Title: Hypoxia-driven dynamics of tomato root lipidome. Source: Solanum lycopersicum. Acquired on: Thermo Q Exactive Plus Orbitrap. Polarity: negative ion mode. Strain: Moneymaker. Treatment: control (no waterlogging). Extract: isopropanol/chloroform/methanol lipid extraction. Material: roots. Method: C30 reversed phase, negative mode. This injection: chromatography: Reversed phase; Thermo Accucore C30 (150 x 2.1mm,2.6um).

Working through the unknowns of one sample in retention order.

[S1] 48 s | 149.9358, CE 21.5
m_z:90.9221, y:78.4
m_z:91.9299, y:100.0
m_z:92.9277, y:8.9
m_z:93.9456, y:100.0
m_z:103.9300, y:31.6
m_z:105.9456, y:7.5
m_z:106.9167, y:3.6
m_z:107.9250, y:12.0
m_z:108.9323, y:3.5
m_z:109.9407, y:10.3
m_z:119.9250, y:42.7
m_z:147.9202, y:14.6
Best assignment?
Likely inorganic or metal-containing ion. (p = 0.80)

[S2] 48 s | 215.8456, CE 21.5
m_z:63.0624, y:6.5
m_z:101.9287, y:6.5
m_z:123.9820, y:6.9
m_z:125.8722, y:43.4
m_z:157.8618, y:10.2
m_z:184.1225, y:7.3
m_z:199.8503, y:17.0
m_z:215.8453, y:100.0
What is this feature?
Likely inorganic or metal-containing ion. A better scan would help confirm this. (p = 0.78)

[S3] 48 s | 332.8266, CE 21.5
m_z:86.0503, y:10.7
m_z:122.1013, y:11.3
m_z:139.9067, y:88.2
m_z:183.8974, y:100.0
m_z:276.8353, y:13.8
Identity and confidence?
Likely inorganic or metal-containing ion. (p = 0.80)

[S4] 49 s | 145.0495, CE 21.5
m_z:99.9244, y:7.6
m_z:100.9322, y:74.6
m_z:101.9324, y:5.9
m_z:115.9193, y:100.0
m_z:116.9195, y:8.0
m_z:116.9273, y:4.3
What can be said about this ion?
Likely inorganic or metal-containing ion. (p = 0.80) The spectrum may be mixed.

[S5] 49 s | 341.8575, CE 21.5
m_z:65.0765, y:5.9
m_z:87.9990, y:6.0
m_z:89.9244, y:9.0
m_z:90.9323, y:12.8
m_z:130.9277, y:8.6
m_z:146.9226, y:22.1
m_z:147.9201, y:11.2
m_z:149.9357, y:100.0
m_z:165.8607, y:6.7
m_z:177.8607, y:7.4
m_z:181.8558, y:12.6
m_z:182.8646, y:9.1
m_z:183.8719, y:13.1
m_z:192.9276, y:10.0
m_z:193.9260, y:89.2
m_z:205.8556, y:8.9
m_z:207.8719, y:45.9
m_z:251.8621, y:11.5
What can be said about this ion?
Likely inorganic or metal-containing ion. (p = 0.80)

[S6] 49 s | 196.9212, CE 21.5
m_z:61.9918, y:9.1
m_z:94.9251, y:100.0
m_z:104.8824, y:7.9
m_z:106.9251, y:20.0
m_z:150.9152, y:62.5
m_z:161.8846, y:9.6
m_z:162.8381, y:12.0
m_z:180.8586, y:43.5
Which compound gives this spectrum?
Likely inorganic or metal-containing ion. (p = 0.80)

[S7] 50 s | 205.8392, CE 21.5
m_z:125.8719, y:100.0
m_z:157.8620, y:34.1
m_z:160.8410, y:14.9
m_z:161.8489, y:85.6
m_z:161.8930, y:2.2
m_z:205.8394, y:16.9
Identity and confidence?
Likely inorganic or metal-containing ion. (p = 0.80)

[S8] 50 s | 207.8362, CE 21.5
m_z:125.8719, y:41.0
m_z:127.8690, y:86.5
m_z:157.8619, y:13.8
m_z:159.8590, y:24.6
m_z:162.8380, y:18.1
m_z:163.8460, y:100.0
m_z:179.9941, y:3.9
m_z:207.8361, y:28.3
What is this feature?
Likely inorganic or metal-containing ion. (p = 0.80)

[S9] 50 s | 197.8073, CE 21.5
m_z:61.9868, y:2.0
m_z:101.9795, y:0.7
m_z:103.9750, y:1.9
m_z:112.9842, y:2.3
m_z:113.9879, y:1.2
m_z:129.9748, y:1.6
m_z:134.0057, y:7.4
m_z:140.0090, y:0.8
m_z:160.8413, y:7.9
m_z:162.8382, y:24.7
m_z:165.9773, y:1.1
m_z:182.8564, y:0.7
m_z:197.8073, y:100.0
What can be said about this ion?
Likely inorganic or metal-containing ion. (p = 0.80)

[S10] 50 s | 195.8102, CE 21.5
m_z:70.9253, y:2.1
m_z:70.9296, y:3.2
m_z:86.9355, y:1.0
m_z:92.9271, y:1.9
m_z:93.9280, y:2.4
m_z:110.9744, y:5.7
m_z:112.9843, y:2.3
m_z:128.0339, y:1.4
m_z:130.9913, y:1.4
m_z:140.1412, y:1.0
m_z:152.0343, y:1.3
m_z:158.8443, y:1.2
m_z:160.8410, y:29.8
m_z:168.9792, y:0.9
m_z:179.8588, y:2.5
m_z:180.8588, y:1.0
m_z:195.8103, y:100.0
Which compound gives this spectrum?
Likely inorganic or metal-containing ion. (p = 0.80)

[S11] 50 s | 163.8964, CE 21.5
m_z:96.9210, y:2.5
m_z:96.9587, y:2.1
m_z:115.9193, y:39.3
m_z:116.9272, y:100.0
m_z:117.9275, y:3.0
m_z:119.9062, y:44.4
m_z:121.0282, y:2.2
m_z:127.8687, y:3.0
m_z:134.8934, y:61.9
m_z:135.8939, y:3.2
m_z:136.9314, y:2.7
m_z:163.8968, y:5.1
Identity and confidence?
Likely inorganic or metal-containing ion. (p = 0.80)

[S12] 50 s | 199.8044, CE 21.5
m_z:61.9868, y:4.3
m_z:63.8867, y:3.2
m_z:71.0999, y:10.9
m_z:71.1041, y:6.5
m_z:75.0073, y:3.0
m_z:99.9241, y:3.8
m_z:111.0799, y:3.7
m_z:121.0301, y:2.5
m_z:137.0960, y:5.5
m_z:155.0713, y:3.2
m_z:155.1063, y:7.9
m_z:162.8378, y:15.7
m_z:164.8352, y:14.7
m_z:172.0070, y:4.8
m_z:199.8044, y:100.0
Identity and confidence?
Likely inorganic or metal-containing ion. A better scan would help confirm this. (p = 0.78)

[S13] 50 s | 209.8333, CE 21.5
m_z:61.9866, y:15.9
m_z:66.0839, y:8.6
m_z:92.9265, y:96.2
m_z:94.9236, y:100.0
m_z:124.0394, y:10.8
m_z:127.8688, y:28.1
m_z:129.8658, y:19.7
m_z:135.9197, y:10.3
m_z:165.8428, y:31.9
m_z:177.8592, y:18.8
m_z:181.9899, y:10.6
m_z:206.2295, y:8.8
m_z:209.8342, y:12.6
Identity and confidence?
Likely inorganic or metal-containing ion. (p = 0.80)

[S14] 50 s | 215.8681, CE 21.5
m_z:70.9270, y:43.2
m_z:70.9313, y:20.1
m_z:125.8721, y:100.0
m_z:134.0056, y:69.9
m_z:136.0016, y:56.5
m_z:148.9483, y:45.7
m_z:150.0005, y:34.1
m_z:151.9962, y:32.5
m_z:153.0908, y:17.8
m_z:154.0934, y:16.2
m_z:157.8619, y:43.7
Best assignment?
Likely inorganic or metal-containing ion. A better scan would help confirm this. (p = 0.78)

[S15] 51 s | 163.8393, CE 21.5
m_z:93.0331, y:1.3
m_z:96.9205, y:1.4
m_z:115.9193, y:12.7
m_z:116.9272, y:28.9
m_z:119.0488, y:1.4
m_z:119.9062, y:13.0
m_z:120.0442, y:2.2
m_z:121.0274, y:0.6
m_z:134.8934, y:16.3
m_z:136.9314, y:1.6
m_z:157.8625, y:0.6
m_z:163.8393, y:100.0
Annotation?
Likely inorganic or metal-containing ion. (p = 0.80) The spectrum may be mixed.
